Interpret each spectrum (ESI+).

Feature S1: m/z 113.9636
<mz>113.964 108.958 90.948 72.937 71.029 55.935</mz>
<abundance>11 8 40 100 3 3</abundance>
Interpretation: Probably not a sample metabolite as such: iron adduct ion, FeC2H4NO+. Confidence 0.97. tR 3.5 min.

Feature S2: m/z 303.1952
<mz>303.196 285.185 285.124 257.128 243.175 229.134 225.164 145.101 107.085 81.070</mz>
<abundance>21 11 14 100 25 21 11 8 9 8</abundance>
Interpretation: Best ion formula, uncertain: C19H27O3+. Some main peaks are unassigned, so the spectrum may be mixed. tR 3.6 min.

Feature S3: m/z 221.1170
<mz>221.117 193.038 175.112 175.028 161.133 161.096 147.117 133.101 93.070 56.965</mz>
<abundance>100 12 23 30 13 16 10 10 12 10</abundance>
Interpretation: The ion is C13H17O3+. Confidence 0.98. tR 3.6 min.
Assigned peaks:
- 93.070 C7H9+
- 133.101 C10H13+ (C3H4O3 lost)
- 147.117 C11H15+ (C2H2O3 lost)
- 161.096 C11H13O+ (C2H4O2 lost)
- 175.112 C12H15O+ (CH2O2 lost)
- 221.117 precursor
Ranked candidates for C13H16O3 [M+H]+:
- CC1=C2CCCC3C(=O)OCC23CCC1=O 6%
- Wilforonide, CC12CCC3=C(COC3=O)C1CCC(=O)C2 4%
- not listed 90%

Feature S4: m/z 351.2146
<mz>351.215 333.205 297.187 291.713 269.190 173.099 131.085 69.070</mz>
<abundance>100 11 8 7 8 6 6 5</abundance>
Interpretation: Best ion formula, uncertain: C18H32NaO5+. This ion alone may not settle the call. tR 3.6 min.

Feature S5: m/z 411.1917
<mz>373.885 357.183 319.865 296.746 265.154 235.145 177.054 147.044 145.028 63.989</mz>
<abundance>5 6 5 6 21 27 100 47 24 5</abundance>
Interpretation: Likely COc1cc(C=CC(=O)NCCCCNC(=O)C=Cc2ccc(O)cc2)ccc1O (C23H26N2O5, [M+H]+). Likely class: Cinnamic acids and derivatives. Confidence 0.71. tR 3.6 min.
Assigned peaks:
- 145.028 C9H5O2+
- 147.044 C9H7O2+ coumaroyl acylium
- 177.054 C10H9O3+ feruloyl acylium
- 235.145 C13H19N2O2+ (piece *NCCCCNC(=O)C=Cc1ccc(O)cc1)
- 265.154 C14H21N2O3+
Ranked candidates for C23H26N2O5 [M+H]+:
- COc1cc(C=CC(=O)NCCCCNC(=O)C=Cc2ccc(O)cc2)ccc1O 71%
- Coumaroyl feruloylputrescine, COc1cc(C=CC(=O)N(CCCCN)C(=O)C=Cc2ccc(O)cc2)ccc1O 4%
- not listed 25%

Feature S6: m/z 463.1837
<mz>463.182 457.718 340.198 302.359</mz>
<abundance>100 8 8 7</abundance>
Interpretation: The ion is C24H28N2NaO6+. This ion alone may not settle the call. tR 3.7 min.

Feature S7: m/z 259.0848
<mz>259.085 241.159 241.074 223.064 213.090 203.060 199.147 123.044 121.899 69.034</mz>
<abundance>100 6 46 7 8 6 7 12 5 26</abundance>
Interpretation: Reads as metal adduct ion. This scan alone may not settle the call. Confidence 0.89. tR 3.7 min.

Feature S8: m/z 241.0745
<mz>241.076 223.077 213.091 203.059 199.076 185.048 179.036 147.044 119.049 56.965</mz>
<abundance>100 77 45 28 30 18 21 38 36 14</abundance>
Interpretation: Probably not a sample metabolite as such: calcium adduct ion, CaC7H20NO3Cl+. Confidence 0.51. tR 3.7 min.

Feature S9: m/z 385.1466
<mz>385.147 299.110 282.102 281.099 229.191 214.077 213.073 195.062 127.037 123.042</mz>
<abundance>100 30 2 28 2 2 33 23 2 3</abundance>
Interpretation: Likely CC(O)CC(=O)OC(C)CC(=O)OC(C)CC(=O)OC(C)CC(=O)O (C16H26O9, [M+Na]+). Likely class: Carboxylic acids and derivatives. Confidence 0.78. tR 3.7 min.
Assigned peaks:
- 123.042 C5H8NaO2+
- 127.037 C4H8NaO3+
- 195.062 C8H12NaO4+
- 213.073 C8H14NaO5+
- 281.099 C12H18NaO6+
- 299.110 C12H20NaO7+ (C4H6O2 lost)
- 385.147 precursor
Ranked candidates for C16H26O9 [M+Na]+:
- CC(O)CC(=O)OC(C)CC(=O)OC(C)CC(=O)OC(C)CC(=O)O 78%
- not listed 22%

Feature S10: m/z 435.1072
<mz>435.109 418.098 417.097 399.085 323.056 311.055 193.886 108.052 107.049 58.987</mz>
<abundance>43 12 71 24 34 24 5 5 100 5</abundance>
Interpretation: Likely formula C24H18O8 ([M+H]+, ion C24H19O8+). Confidence 0.78. tR 3.8 min.
Assigned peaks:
- 107.049 C7H7O+
- 311.055 C17H11O6+
- 399.085 C24H15O6+ (2 H2O lost)
- 417.097 C24H17O7+ (H2O lost)
- 435.109 precursor

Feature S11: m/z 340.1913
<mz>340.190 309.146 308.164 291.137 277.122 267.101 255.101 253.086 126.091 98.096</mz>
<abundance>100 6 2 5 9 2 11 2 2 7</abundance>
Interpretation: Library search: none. Tentative formulas, best first: C21H26NO3+ (82% of fragment height). Low-mass fragments fit 126.091 C7H12NO+, 98.096 C6H12N+. tR 3.8 min.

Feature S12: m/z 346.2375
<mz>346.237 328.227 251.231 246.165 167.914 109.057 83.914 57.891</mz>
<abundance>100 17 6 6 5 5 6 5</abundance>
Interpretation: The ion is C21H32NO3+. This scan alone may not settle the call. tR 3.9 min.

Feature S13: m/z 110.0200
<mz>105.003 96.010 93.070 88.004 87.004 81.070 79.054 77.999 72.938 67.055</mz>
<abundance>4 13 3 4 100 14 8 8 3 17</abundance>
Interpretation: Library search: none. No confident formula. tR 3.9 min.

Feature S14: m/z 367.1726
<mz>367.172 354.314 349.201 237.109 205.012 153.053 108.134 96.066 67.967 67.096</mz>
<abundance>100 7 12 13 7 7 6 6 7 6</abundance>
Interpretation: Best ion formula, uncertain: C17H28NaO7+. This scan alone may not settle the call. tR 4.0 min.

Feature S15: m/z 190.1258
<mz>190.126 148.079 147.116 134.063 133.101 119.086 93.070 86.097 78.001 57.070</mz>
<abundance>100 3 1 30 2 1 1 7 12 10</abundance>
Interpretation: Likely formula C9H19NOS ([M+H]+, ion C9H20NOS+). Confidence 0.86. tR 4.0 min.
Assigned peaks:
- 57.070 C4H9+
- 78.001 CH4NOS+
- 86.097 C5H12N+
- 134.063 C5H12NOS+ (C4H8 lost)
- 148.079 C6H14NOS+ (C3H6 lost)
- 190.126 precursor

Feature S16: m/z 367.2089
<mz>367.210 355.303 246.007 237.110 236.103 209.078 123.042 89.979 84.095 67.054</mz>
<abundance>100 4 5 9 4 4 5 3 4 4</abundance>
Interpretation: The ion is C18H32NaO6+. This scan alone may not settle the call. tR 4.0 min.

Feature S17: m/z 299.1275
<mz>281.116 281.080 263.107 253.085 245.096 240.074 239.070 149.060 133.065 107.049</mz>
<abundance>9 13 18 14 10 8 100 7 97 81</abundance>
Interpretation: Likely Enterolactone, O=C1OCC(Cc2cccc(O)c2)C1Cc1cccc(O)c1 (C18H18O4, [M+H]+). Likely class: Furanoid lignans. Confidence 0.84. tR 4.2 min.
Assigned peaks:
- 107.049 C7H7O+ (piece *Cc1cccc(O)c1)
- 133.065 C9H9O+
- 149.060 C9H9O2+
- 239.070 C15H11O3+ (C3H8O lost)
- 245.096 C18H13O+ (3 H2O lost)
- 253.085 C16H13O3+ (C2H6O lost)
- 281.116 C18H17O3+ (H2O lost)
Ranked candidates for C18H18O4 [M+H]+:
- Enterolactone, O=C1OCC(Cc2cccc(O)c2)C1Cc1cccc(O)c1 84%
- not listed 16%

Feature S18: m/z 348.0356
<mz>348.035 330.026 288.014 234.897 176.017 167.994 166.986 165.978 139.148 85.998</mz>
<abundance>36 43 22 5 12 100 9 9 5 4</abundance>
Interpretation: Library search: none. Tentative formulas, best first: C16H14NO4S2+ (83% of fragment height). Losses from the precursor: H2O to 330.026, C2H4O2 to 288.014. tR 4.2 min.

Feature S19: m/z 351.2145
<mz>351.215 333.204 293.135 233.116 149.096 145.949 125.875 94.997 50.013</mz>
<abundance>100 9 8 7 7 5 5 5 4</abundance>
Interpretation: Best ion formula, uncertain: C18H32NaO5+. This scan alone may not settle the call. tR 4.3 min.

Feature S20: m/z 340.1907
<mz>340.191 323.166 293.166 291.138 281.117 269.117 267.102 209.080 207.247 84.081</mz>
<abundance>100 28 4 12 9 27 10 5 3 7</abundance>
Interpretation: The ion is C21H26NO3+. Confidence 0.93. tR 4.3 min.
Assigned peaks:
- 84.081 C5H10N+
- 267.102 C17H15O3+ (C4H11N lost)
- 269.117 C17H17O3+ (C4H9N lost)
- 281.117 C18H17O3+ (C3H9N lost)
- 291.138 C20H19O2+ (CH7NO lost)
- 340.191 precursor

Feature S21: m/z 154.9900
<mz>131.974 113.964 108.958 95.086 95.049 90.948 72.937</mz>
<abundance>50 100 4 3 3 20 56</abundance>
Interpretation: Reads as inorganic or metal-containing ion. Confidence 0.80. tR 4.4 min.

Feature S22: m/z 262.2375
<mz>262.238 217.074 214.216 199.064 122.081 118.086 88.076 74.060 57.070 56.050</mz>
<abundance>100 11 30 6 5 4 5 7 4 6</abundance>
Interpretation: Tentatively N,N-bis(2-hydroxyethyl)decan-1-amine oxide, CCCCCCCCCC[N+]([O-])(CCO)CCO or a related isomer (C14H31NO3, [M+H]+). Confidence 0.62. tR 4.4 min.
Assigned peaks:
- 56.050 C3H6N+
- 57.070 C4H9+
- 74.060 C3H8NO+
- 88.076 C4H10NO+
- 118.086 C5H12NO2+
- 122.081 C4H12NO3+
- 214.216 C13H28NO+ (CH4O2 lost)
- 262.238 precursor
Ranked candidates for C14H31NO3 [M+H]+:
- N,N-bis(2-hydroxyethyl)decan-1-amine oxide, CCCCCCCCCC[N+]([O-])(CCO)CCO 62%
- not listed 38%

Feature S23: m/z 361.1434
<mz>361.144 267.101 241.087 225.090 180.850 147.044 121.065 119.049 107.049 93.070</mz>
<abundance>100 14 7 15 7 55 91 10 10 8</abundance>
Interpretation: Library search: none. No confident formula. Low-mass fragments fit 121.065 C8H9O+, 107.049 C7H7O+, 93.070 C7H9+. tR 4.4 min.

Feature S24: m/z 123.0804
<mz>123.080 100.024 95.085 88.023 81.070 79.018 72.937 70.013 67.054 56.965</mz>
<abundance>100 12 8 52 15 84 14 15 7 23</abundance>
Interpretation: Likely formula C8H10O ([M+H]+, ion C8H11O+). tR 4.5 min.

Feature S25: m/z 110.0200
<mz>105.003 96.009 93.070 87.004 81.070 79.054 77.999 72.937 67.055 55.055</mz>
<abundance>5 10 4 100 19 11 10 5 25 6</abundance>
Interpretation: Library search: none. No confident formula. tR 4.5 min.

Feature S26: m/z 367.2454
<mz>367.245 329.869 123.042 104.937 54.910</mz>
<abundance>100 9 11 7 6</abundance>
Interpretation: The ion is C19H36NaO5+. This scan alone may not settle the call. tR 4.5 min.

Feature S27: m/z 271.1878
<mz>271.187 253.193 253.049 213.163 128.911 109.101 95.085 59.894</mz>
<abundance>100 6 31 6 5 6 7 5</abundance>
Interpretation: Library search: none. No confident formula. tR 4.6 min.

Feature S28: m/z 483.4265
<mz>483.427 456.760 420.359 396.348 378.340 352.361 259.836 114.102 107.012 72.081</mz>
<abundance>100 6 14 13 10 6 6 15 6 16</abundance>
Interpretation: Likely formula C27H54N4O3 ([M+H]+, ion C27H55N4O3+). This scan alone may not settle the call. Confidence 0.86. tR 4.7 min.
Assigned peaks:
- 72.081 C4H10N+
- 114.102 C5H12N3+
- 396.348 C27H44N2+•
- 420.359 C25H46N3O2+ (C2H9NO lost)
- 483.427 precursor
Ranked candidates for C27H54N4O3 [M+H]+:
- N=C(N)NCCCCNC(=O)CCCCCCCCCCCCCCCCCCCCC(=O)O (in silico) 12%
- CN(C)C(=N)NCCCCNC(=O)CCCCCCCCCCCCCCCCCCC(=O)O (in silico) 8%
- not listed 80%

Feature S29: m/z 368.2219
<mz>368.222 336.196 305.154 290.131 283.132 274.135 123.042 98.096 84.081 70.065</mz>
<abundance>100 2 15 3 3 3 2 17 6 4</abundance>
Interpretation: Best ion formula, uncertain: C23H30NO3+. Confidence 0.60. tR 4.7 min.
Assigned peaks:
- 70.065 C4H8N+
- 84.081 C5H10N+
- 98.096 C6H12N+
- 274.135 C20H18O+•
- 305.154 C21H21O2+ (C2H9NO lost)
- 336.196 C22H26NO2+ (CH4O lost)
- 368.222 precursor

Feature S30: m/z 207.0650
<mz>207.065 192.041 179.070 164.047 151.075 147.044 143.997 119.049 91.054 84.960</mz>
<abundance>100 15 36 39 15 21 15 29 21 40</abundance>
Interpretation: Likely formula C11H10O4 ([M+H]+, ion C11H11O4+). Confidence 0.93. tR 4.8 min.
Assigned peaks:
- 91.054 C7H7+
- 119.049 C8H7O+ (C3H4O3 lost)
- 147.044 C9H7O2+ (C2H4O2 lost)
- 151.075 C9H11O2+ (C2O2 lost)
- 164.047 C9H8O3+•
- 179.070 C10H11O3+ (CO lost)
- 192.041 C10H8O4+•
- 207.065 precursor

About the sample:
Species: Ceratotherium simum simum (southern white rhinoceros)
Mass spectrometer: Q Exactive
Sample: extract: methanol-water (1:1); sex: male; health: healthy; method: C18 reverse phase, positive ESI, Q Exactive; material: feces
Title: SD Zoo - Rhino fecal samples 2019
